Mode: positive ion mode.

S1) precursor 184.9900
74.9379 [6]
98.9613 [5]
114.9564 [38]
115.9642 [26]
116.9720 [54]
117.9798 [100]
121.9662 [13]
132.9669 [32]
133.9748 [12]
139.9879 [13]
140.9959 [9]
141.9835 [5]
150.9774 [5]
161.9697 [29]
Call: Likely inorganic or metal-containing ion. (p = 0.80). tR 430 s.

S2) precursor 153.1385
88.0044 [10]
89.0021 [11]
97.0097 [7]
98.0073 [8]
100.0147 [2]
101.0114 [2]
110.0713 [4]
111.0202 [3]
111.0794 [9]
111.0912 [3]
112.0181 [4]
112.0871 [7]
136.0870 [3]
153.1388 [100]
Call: Ion formula C9H17N2+; adduct and structure open. Another ion of the same compound would help confirm this. tR 435 s.

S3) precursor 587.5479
57.0340 [4] [C3H5O+]
59.0497 [25] [C3H7O+]
81.0313 [2] [C3H6NaO+]
87.0443 [1] [C4H7O2+]
117.0912 [8] [C6H13O2+]
175.1330 [3]
233.1751 [1]
261.1464 [5]
275.1618 [10]
303.1931 [3]
587.5494 [100] [C36H72N2NaO2+ precursor]
Call: Tentatively N-[2-(hexadecanoylamino)ethyl]octadecanamide, CCCCCCCCCCCCCCCCCC(=O)NCCNC(=O)CCCCCCCCCCCCCCC or a related isomer (C36H72N2O2, [M+Na]+). Another ion of the same compound would help confirm this. (p = 0.69). tR 430 s.

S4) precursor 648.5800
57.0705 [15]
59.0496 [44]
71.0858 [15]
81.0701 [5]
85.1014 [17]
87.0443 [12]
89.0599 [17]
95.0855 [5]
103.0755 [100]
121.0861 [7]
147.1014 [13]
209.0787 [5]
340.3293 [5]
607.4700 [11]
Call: By mass alone: 103.0755 C5H11O2+, 89.0599 C4H9O2+, 87.0443 C4H7O2+, 85.1014 C6H13+, 81.0701 C6H9+, 71.0858 C5H11+, 59.0496 C3H7O+, 57.0705 C4H9+. Commonly read as 89.0599 (polyethylene glycol unit), though other structures fit. Tentative formulas, best first: C37H78NO7+ (score 0.10, explains 85%). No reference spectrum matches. tR 419 s.

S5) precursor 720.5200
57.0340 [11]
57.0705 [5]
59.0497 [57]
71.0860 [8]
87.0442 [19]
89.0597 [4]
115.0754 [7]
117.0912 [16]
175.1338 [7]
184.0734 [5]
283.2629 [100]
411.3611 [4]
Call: By mass alone: 117.0912 C6H13O2+, 115.0754 C6H11O2+, 87.0442 C4H7O2+, 71.0860 C5H11+, 59.0497 C3H7O+, 57.0340 C3H5O+. Tentative formulas, best first: C45H70NO6+ (score 0.49, explains 97%); C38H75NO9P+ (score 0.20, explains 97%). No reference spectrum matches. tR 431 s.

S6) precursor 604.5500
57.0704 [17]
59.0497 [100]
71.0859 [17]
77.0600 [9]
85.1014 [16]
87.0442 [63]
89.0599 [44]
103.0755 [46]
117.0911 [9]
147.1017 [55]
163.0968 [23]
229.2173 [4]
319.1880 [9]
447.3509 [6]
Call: Tentative formulas, best first: C35H74NO6+ (score 0.68, explains 89%). Top candidate: [M+NH4]+ of C35H70O6. If C35H74NO6+: assigned ions: 229.2173 C14H29O2+, 163.0968 C7H15O4+, 147.1017 C7H15O3+, 117.0911 C6H13O2+, 103.0755 C5H11O2+, 87.0442 C4H7O2+, 85.1014 C6H13+, 77.0600 C3H9O2+, 71.0859 C5H11+, 59.0497 C3H7O+, 57.0704 C4H9+. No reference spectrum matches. tR 431 s.

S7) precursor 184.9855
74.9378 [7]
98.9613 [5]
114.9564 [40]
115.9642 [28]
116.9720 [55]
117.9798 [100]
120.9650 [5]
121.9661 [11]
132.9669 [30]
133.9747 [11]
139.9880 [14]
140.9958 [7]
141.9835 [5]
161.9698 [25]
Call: Likely inorganic or metal-containing ion. (p = 0.80). tR 419 s.

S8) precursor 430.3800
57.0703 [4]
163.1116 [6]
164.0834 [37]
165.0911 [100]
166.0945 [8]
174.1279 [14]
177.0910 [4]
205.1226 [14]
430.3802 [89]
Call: By mass alone: 174.1279 C12H16N+. Tentative formulas, best first: C25H53NO2P+ (score 0.10, explains 94%). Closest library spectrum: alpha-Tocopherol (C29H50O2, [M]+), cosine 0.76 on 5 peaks; too weak to name it. tR 424 s.

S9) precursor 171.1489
55.0548 [4] [C4H7+ loss of C5H12N2O]
72.0447 [54] [C3H6NO+ loss of C6H13N]
83.0858 [14] [C6H11+ loss of C3H8N2O]
89.0711 [82] [C3H9N2O+ loss of C6H10]
128.1435 [5] [C8H18N+ loss of HNCO]
171.1493 [100] [C9H19N2O+ precursor]
Call: Ion C9H19N2O+, likely [M+H]+ of C9H18N2O; structure open. (p = 0.89). tR 432 s.
Structure candidates for C9H18N2O [M+H]+, most likely first: 28% 3-Cyclohexyl-1,1-dimethylurea, CN(C)C(=O)NC1CCCCC1; 72% not listed

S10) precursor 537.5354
281.2948 [32] [C18H37N2+]
282.2786 [100] [C18H36NO+]
283.2821 [6]
299.3051 [26] [C18H39N2O+]
537.5362 [7] [C34H69N2O2+ precursor]
Call: Tentatively N-[2-(hexadecanoylamino)ethyl]hexadecanamide, CCCCCCCCCCCCCCCC(=O)NCCNC(=O)CCCCCCCCCCCCCCC or a related isomer (C34H68N2O2, [M+H]+). Class: Fatty Acyls. (p = 0.68). tR 422 s.
Structure candidates for C34H68N2O2 [M+H]+, most likely first: 68% N-[2-(hexadecanoylamino)ethyl]hexadecanamide, CCCCCCCCCCCCCCCC(=O)NCCNC(=O)CCCCCCCCCCCCCCC; 32% not listed

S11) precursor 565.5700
264.2687 [30] [C18H34N+]
281.2947 [31] [C18H37N2+]
282.2787 [97] [C18H36NO+]
283.2823 [4]
299.3051 [23] [C18H39N2O+]
309.3260 [31] [C20H41N2+]
310.3098 [100] [C20H40NO+]
311.3143 [5]
327.3370 [24] [C20H43N2O+]
565.5673 [12] [C36H73N2O2+ precursor]
Call: Likely N-[2-(hexadecanoylamino)ethyl]octadecanamide, CCCCCCCCCCCCCCCCCC(=O)NCCNC(=O)CCCCCCCCCCCCCCC or a close isomer (C36H72N2O2, [M+H]+). (p = 0.73). tR 431 s.
Structure candidates for C36H72N2O2 [M+H]+, most likely first: 73% N-[2-(hexadecanoylamino)ethyl]octadecanamide, CCCCCCCCCCCCCCCCCC(=O)NCCNC(=O)CCCCCCCCCCCCCCC; 27% not listed

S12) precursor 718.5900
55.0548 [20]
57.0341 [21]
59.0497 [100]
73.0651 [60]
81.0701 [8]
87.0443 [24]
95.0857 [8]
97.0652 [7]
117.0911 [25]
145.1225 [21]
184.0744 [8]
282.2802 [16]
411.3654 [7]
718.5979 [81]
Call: By mass alone: 145.1225 C8H17O2+, 117.0911 C6H13O2+, 97.0652 C6H9O+, 95.0857 C7H11+, 87.0443 C4H7O2+, 81.0701 C6H9+, 73.0651 C4H9O+, 59.0497 C3H7O+, 57.0341 C3H5O+, 55.0548 C4H7+. Formula: undetermined. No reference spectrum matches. tR 434 s.

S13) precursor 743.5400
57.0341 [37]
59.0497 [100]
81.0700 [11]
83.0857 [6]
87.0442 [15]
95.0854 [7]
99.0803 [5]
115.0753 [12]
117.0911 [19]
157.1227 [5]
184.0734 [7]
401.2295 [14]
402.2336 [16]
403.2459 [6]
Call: By mass alone: 117.0911 C6H13O2+, 95.0854 C7H11+, 87.0442 C4H7O2+, 83.0857 C6H11+, 81.0700 C6H9+, 59.0497 C3H7O+, 57.0341 C3H5O+. Tentative formulas, best first: C40H75N2O10+ (score 0.10, explains 97%). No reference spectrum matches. tR 428 s.

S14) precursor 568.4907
57.0340 [18] [C3H5O+]
85.0650 [31] [C5H9O+]
99.0441 [100] [C5H7O2+]
101.0598 [42] [C5H9O2+]
113.0598 [33] [C6H9O2+]
133.1013 [47]
147.1167 [18] [C11H15+]
151.1116 [17] [C10H15O+]
165.1274 [15] [C11H17O+]
175.1119 [57] [C12H15O+]
193.1225 [67] [C12H17O2+]
211.1332 [80] [C12H19O3+]
264.2686 [42] [C18H34N+]
265.2716 [41]
Call: Ion C34H66NO5+, likely [M+H]+ of C34H65NO5; structure open. This scan alone may not settle the call. (p = 0.75). tR 430 s.
Structure candidates for C34H65NO5 [M+H]+, most likely first: 35% CC(C)CCCCCCCCCCCC(=O)OC(CCCCCCCCCCCC(C)C)CC(=O)NCC(=O)O; 65% not listed

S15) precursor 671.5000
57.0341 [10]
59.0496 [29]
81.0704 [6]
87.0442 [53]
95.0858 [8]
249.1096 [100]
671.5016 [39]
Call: By mass alone: 95.0858 C7H11+, 87.0442 C4H7O2+, 81.0704 C6H9+, 59.0496 C3H7O+, 57.0341 C3H5O+. Formula: undetermined. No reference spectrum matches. tR 419 s.

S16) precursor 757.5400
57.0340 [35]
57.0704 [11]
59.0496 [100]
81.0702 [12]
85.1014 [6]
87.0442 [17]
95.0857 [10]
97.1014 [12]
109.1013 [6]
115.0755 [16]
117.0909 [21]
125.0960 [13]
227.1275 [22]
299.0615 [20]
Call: By mass alone: 115.0755 C6H11O2+, 109.1013 C8H13+, 97.1014 C7H13+, 95.0857 C7H11+, 87.0442 C4H7O2+, 85.1014 C6H13+, 81.0702 C6H9+, 59.0496 C3H7O+, 57.0704 C4H9+, 57.0340 C3H5O+. Formula: undetermined. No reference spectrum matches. tR 425 s.

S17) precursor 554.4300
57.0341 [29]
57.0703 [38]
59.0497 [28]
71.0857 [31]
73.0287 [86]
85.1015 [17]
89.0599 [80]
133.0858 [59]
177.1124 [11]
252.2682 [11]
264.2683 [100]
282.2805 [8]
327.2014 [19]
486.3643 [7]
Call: By mass alone: 89.0599 C4H9O2+, 85.1015 C6H13+, 73.0287 C3H5O2+, 71.0857 C5H11+, 59.0497 C3H7O+, 57.0703 C4H9+, 57.0341 C3H5O+. Commonly read as 89.0599 (polyethylene glycol unit), though other structures fit. Formula: undetermined. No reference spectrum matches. tR 434 s.

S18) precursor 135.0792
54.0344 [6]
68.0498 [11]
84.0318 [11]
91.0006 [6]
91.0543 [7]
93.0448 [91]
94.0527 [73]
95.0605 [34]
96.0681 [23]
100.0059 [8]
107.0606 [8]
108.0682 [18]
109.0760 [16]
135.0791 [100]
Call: Precursor loses HCN to 108.0682. By mass alone: 107.0606 C6H7N2+, 95.0605 C5H7N2+, 93.0448 C5H5N2+, 91.0543 C7H7+, 68.0498 C4H6N+. Formula: undetermined. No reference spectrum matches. tR 433 s.

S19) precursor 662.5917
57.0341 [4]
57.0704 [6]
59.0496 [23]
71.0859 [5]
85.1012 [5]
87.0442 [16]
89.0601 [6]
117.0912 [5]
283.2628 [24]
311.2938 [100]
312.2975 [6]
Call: Tentative formulas, best first: C38H80NO7+ (score 0.62, explains 91%). If C38H80NO7+: fragment formulas: 311.2938 C20H39O2+, 283.2628 C18H35O2+, 117.0912 C6H13O2+, 87.0442 C4H7O2+, 85.1012 C6H13+, 71.0859 C5H11+, 59.0496 C3H7O+, 57.0704 C4H9+, 57.0341 C3H5O+. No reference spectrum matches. tR 423 s.

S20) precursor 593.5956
142.9388 [9]
262.2527 [28] [C18H32N+]
263.2578 [7]
309.3261 [29] [C20H41N2+]
310.3100 [100] [C20H40NO+]
311.3140 [6]
327.3373 [21] [C20H43N2O+]
593.6009 [5] [C38H77N2O2+ precursor]
Call: Likely CCCCCCCCCCCCCCCCCC(=O)NCCNC(=O)CCCCCCCCCCCCCCCCC or a close isomer (C38H76N2O2, [M+H]+). (p = 0.73). tR 432 s.
Structure candidates for C38H76N2O2 [M+H]+, most likely first: 73% CCCCCCCCCCCCCCCCCC(=O)NCCNC(=O)CCCCCCCCCCCCCCCCC; 27% not listed

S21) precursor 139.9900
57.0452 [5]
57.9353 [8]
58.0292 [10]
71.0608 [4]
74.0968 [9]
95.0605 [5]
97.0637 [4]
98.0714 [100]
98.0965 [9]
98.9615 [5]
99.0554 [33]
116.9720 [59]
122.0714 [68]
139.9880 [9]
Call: Formula: undetermined. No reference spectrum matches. tR 433 s.

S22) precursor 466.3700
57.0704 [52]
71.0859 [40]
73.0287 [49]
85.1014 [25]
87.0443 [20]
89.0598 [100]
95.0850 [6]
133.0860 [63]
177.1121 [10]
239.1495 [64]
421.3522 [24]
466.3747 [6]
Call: By mass alone: 95.0850 C7H11+, 89.0598 C4H9O2+, 87.0443 C4H7O2+, 85.1014 C6H13+, 73.0287 C3H5O2+, 71.0859 C5H11+, 57.0704 C4H9+. Commonly read as 89.0598 (polyethylene glycol unit), though other structures fit. Formula: undetermined. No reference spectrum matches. tR 434 s.

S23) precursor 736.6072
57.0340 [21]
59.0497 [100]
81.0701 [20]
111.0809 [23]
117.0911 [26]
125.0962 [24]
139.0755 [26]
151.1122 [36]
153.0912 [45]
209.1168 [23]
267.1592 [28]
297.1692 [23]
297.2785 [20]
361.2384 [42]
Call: Tentative formulas, best first: C44H82NO7+ (score 0.83, explains 100%). Top candidate: [M+H]+ of C44H81NO7. If C44H82NO7+: fragment formulas: 361.2384 C22H33O4+, 297.2785 C19H37O2+, 297.1692 C16H25O5+, 267.1592 C15H23O4+, 209.1168 C12H17O3+, 153.0912 C9H13O2+, 151.1122 C10H15O+, 139.0755 C8H11O2+, 117.0911 C6H13O2+, 111.0809 C7H11O+, 81.0701 C6H9+, 59.0497 C3H7O+, 57.0340 C3H5O+. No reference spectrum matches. tR 428 s.

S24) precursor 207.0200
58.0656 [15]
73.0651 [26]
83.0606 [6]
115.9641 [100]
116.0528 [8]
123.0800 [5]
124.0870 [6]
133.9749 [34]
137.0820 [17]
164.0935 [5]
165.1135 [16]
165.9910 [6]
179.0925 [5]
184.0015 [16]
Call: Formula: undetermined. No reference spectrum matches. tR 425 s.

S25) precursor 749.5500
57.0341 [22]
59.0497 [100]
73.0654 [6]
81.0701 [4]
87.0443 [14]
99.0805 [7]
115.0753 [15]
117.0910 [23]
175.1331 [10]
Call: By mass alone: 117.0910 C6H13O2+, 99.0805 C6H11O+, 87.0443 C4H7O2+, 73.0654 C4H9O+, 59.0497 C3H7O+, 57.0341 C3H5O+. Tentative formulas, best first: C51H73O4+ (score 0.28, explains 91%). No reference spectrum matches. tR 429 s.

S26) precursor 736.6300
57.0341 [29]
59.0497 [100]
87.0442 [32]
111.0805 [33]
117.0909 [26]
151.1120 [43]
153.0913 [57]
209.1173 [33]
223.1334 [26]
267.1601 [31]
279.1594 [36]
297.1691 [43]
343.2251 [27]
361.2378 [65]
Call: By mass alone: 151.1120 C10H15O+, 111.0805 C7H11O+, 87.0442 C4H7O2+, 59.0497 C3H7O+, 57.0341 C3H5O+. Tentative formulas, best first: C41H86NO9+ (score 0.50, explains 96%). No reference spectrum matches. tR 430 s.

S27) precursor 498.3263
59.0497 [12] [C3H7O+]
70.0656 [18]
87.0442 [100] [C4H7O2+]
112.0871 [12]
Call: Ion C23H48NO10+, likely [M+NH4]+ of C23H44O10; structure open. (p = 0.80). tR 426 s.
Structure candidates for C23H44O10 [M+NH4]+, most likely first: 17% CC(COC(C)COC(C)COC(C)COC(C)COC(C)COC(C)COC=O)OC=O (in silico); 83% not listed

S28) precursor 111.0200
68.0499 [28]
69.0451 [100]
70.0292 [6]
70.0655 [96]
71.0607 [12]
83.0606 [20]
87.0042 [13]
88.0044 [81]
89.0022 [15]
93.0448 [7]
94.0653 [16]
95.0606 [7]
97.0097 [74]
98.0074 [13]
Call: Formula: undetermined. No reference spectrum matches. tR 431 s.

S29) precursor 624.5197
59.0498 [15] [C3H7O+]
87.0443 [16] [C4H7O2+]
109.1014 [15] [C8H13+]
149.0963 [18] [C10H13O+]
151.1121 [16] [C10H15O+]
153.0913 [22] [C9H13O2+]
165.0910 [27] [C10H13O2+]
167.1068 [28] [C10H15O2+]
183.1017 [100] [C10H15O3+]
195.1016 [51] [C11H15O3+]
209.1166 [17] [C12H17O3+]
213.1132 [23] [C11H17O4+]
277.1794 [39] [C17H25O3+]
295.1894 [46] [C17H27O4+]
Call: Tentative composition C37H70NO6+. (p = 0.52). tR 428 s.

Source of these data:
Organism or sample type: Homo sapiens
Mass spectrometer: Q Exactive
Preparation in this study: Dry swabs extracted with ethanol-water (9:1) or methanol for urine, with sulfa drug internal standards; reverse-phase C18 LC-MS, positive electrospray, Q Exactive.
Material: nasal cavity
Clinical group: healthy
Extract: ethanol-water (9:1)
Method: C18 positive ESI, Q Exactive
Title: Amerindians UrbanizationGradient
